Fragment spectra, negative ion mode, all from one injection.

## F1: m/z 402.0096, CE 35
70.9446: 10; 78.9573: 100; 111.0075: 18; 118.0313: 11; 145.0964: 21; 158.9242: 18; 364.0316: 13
[M-H]- of C9H15N3O11P2; best candidate, uncertain: Cytidine 5'-diphosphate, N=c1ccn(C2OC(COP(=O)(O)OP(=O)(O)O)C(O)C2O)c(O)n1. Much of the strong signal is not assigned to this ion. Retention time: 11.4 min.

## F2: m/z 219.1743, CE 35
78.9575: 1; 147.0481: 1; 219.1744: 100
Tentative composition C15H23O-. This scan alone may not settle the call. Retention time: 11.4 min.

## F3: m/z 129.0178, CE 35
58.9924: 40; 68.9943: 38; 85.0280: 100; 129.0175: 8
Tentative composition C5H5O4-. Retention time: 11.5 min.

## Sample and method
Organism: Mus musculus
MS platform: Thermo Q Exactive Orbitrap
Preparation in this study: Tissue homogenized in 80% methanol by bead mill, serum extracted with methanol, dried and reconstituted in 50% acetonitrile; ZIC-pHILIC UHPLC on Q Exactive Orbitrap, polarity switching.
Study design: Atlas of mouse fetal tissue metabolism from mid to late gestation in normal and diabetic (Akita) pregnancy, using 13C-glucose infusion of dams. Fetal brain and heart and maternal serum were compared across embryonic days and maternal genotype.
Time: embryonic day 12
Material: fetal brain
Genotype: wild type dam
Treatment: 13C-glucose infusion of dam for 3 hours
Health: normal pregnancy (euglycemic)
Study: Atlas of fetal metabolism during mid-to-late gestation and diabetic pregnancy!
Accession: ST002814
